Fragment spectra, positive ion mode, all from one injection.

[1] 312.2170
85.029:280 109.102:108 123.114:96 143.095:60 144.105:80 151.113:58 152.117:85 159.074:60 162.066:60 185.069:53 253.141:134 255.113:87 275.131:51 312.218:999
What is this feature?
Ion C17H30NO4+, likely [M+H]+ of C17H29NO4; structure open. Elutes at 4.7 min.

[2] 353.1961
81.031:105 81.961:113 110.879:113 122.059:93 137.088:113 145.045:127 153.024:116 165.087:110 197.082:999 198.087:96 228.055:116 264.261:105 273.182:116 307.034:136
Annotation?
Best ion formula, uncertain: C19H29O6+. This scan alone may not settle the call. Much of the strong signal is not assigned to this ion. Elutes at 4.7 min.

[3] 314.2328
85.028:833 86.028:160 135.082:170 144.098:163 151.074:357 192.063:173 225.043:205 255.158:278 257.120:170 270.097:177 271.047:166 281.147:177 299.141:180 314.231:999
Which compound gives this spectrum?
Best ion formula, uncertain: C17H32NO4+. Much of the strong signal is not assigned to this ion. Elutes at 4.8 min.

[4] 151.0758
79.055:57 91.053:124 105.069:216[C8H9+ (loss of CH2O2)] 107.086:889[C8H11+ (loss of CO2)] 108.088:257 109.064:169 128.026:46 133.064:119 137.027:90 139.070:87 151.075:999[C9H11O2+ (precursor)]
What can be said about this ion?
Tentatively Hydrocinnamic acid, O=C(O)CCc1ccccc1 (C9H10O2, [M+H]+). This scan alone may not settle the call. Estimated probability 0.52. Elutes at 4.8 min.
Chance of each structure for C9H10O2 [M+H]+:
  Hydrocinnamic acid, O=C(O)CCc1ccccc1 (0.52)
  3,5-dimethylbenzoic acid, Cc1cc(C)cc(C(=O)O)c1 (0.04)
  something else (0.44)

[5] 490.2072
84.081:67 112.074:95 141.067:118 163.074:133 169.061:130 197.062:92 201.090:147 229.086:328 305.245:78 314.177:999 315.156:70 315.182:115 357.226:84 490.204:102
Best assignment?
Best ion formula, uncertain: C25H32NO9+. This scan alone may not settle the call. Elutes at 4.9 min.

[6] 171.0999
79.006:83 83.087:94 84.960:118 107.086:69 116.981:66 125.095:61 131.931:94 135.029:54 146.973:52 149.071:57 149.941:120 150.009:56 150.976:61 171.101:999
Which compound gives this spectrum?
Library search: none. No confident formula. Mass differences fit CH2O2 to 125.095. By mass alone: 107.086 C8H11+. Elutes at 4.9 min.

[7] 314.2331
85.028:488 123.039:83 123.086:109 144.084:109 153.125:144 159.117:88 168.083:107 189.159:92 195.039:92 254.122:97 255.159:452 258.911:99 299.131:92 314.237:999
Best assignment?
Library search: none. Candidate ion formulas, none certain: C17H32NO4+, score 0.13. Mass differences fit C3H9N to 255.159. By mass alone: 85.028 C4H5O2+. Elutes at 5.0 min.

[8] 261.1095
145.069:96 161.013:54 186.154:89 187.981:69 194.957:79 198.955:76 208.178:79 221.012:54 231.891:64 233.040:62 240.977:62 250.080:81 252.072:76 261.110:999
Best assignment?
Best ion formula, uncertain: C13H18NaO4+. This scan alone may not settle the call. Elutes at 5.0 min.

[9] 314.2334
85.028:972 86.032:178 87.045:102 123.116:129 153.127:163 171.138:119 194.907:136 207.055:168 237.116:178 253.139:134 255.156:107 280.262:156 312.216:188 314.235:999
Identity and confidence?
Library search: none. Candidate ion formulas, none certain: C17H32NO4+, score 0.34. By mass alone: 171.138 C10H19O2+, 123.116 C9H15+, 85.028 C4H5O2+. Elutes at 5.0 min.

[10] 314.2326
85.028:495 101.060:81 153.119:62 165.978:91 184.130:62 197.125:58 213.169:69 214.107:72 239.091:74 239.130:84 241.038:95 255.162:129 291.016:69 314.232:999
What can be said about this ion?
Best ion formula, uncertain: C17H32NO4+. Elutes at 5.0 min.

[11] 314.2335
85.028:325[C4H5O2+] 93.070:32[C7H9+] 115.061:31 134.967:43 135.117:39[C10H15+] 145.083:34 153.128:70[C10H17O+] 190.085:33 202.105:29 227.115:63 255.160:156 287.142:67 297.119:36 314.233:999[C17H32NO4+ (precursor)]
What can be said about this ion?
Best ion formula, uncertain: C17H32NO4+. Likely class: Fatty Acyls. Estimated probability 0.80. Elutes at 5.1 min.

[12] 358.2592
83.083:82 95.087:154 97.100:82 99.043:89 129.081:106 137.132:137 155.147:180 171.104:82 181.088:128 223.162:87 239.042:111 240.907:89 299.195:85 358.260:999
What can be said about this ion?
Best ion formula, uncertain: C19H36NO5+. This scan alone may not settle the call. Elutes at 5.1 min.

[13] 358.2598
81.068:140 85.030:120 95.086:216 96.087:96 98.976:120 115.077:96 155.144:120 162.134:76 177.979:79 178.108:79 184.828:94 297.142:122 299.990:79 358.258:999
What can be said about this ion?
Best ion formula, uncertain: C19H36NO5+. This scan alone may not settle the call. Elutes at 5.1 min.

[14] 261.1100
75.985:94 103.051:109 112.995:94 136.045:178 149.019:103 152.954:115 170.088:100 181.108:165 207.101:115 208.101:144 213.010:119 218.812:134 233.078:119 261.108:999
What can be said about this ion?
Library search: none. No confident formula. Mass differences fit C2H4 to 233.078. By mass alone: 103.051 C3H7N2O2+. Elutes at 5.1 min.

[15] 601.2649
211.121:32 225.104:34 239.107:39 239.865:34 243.113:53[C14H15N2O2+] 271.152:36 285.124:190[C16H17N2O3+] 297.131:60 299.139:999[C17H19N2O3+] 300.142:215 303.138:135[C21H19O2+] 304.136:50 459.957:36 601.269:132[C33H37N4O7+ (precursor)]
What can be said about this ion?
Ion C33H37N4O7+, likely [M+H]+ of C33H36N4O7; structure open. Likely class: Tetrapyrroles and derivatives. Estimated probability 0.89. Elutes at 5.1 min.

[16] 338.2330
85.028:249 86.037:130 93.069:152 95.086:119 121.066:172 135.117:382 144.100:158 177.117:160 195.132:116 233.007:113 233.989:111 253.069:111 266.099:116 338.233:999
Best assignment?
Best ion formula, uncertain: C19H32NO4+. Elutes at 5.2 min.

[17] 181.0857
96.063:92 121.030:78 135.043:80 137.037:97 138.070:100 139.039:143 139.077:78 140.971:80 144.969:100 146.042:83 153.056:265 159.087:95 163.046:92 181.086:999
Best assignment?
Composition C10H13O3+; not identified further. This scan alone may not settle the call. Elutes at 5.2 min.

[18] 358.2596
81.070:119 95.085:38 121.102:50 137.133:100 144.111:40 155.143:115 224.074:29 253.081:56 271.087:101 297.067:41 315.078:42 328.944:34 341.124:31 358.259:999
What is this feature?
Best ion formula, uncertain: C19H36NO5+. This scan alone may not settle the call. Elutes at 5.2 min.

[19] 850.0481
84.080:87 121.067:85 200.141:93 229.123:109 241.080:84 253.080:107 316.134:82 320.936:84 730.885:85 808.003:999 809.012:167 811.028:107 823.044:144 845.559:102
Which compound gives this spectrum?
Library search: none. No confident formula. Mass differences fit C3H6 to 808.003. By mass alone: 84.080 C5H10N+. Elutes at 5.2 min.

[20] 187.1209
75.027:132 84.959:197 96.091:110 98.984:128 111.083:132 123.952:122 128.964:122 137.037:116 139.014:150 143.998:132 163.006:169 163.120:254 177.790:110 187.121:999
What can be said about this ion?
Best ion formula, uncertain: C10H16N2Na+. This ion alone may not settle the call. Much of the strong signal is not assigned to this ion. Elutes at 5.3 min.

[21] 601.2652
125.006:90 184.072:280[C7H10N3O3+] 212.131:100[C14H16N2+•] 225.100:69 299.138:999[C17H19N2O3+] 300.140:236 302.147:71 303.108:90[C14H15N4O4+] 303.134:231[C16H19N2O4+] 473.177:92 474.230:92 564.311:83 582.307:114 598.271:71
Annotation?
Best ion formula, uncertain: C33H37N4O7+. Likely class: Tetrapyrroles and derivatives. Estimated probability 0.52. Elutes at 5.3 min.

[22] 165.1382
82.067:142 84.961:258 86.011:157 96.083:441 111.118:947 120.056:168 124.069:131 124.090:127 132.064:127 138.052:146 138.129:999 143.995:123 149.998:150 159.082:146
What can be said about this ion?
Best ion formula, uncertain: C10H17N2+. This scan alone may not settle the call. Much of the strong signal is not assigned to this ion. Elutes at 5.3 min.

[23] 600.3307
104.109:130 158.031:70 184.073:999[C5H15NO4P+] 216.156:76 243.143:70 299.137:197[C14H21NO6+•] 301.122:91[C21H17O2+] 457.967:72 474.226:139[C22H37NO8P+] 495.283:72 564.313:659 565.319:243 582.312:127 583.321:158
Annotation?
Tentatively the lipid PC 22:5;O (C30H50NO9P, [M+H]+). Estimated probability 0.58. Elutes at 5.3 min.

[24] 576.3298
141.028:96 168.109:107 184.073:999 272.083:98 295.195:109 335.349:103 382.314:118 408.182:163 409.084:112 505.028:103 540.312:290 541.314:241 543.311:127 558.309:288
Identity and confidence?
Best ion formula, uncertain: C28H51NO9P+. Elutes at 5.3 min.

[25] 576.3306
104.107:149[C5H14NO+] 125.003:118 184.074:999[C5H15NO4P+] 299.144:127[C22H19O+] 322.072:102 325.120:93 341.120:84 408.173:102 539.019:86 540.310:490[C28H47NO7P+ (loss of 2 H2O)] 540.354:95 541.321:151 558.318:421[C28H49NO8P+ (loss of H2O)] 559.321:170
Best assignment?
Best ion formula, uncertain: C28H51NO9P+. Estimated probability 0.87. Elutes at 5.3 min.

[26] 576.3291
86.097:111[C5H12N+] 104.106:298[C5H14NO+] 125.003:67 184.074:999[C5H15NO4P+] 222.097:57[C8H16NO6+] 255.120:67 408.177:168[C17H31NO8P+] 409.180:99 540.313:499 541.319:87 558.322:515 559.323:205 560.326:117 574.319:75
Which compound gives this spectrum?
Tentatively the lipid LPC 20:4;O2 (C28H50NO9P, [M+H]+). Estimated probability 0.69. Elutes at 5.3 min.

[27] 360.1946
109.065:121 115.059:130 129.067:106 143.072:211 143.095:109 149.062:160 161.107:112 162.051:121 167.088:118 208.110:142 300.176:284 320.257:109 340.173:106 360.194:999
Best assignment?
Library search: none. No confident formula. By mass alone: 161.107 C10H13N2+, 109.065 C7H9O+. Elutes at 5.4 min.

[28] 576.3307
104.108:383[C5H14NO+] 124.998:102 141.071:69 184.074:999[C5H15NO4P+] 258.121:73 379.133:71 381.088:78 385.247:79 408.179:74[C17H31NO8P+] 527.018:79 540.306:553[C28H47NO7P+ (loss of 2 H2O)] 541.312:294 558.323:619 559.332:112
Which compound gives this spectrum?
Ion C28H51NO9P+, likely [M+H]+ of C28H50NO9P; structure open. This scan alone may not settle the call. Estimated probability 0.74. Elutes at 5.4 min.

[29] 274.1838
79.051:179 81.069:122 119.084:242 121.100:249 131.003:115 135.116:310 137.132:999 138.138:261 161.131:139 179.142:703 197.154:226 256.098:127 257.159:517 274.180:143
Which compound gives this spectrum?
Best ion formula, uncertain: C14H28NO2S+. This scan alone may not settle the call. Elutes at 5.4 min.

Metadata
Sample origin: Homo sapiens
Acquired on: maXis 4G
Preparation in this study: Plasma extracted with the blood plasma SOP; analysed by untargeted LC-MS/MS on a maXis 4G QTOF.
Clinical group: healthy
Material: blood plasma
Project: Nobel twin study blood plasma
Repository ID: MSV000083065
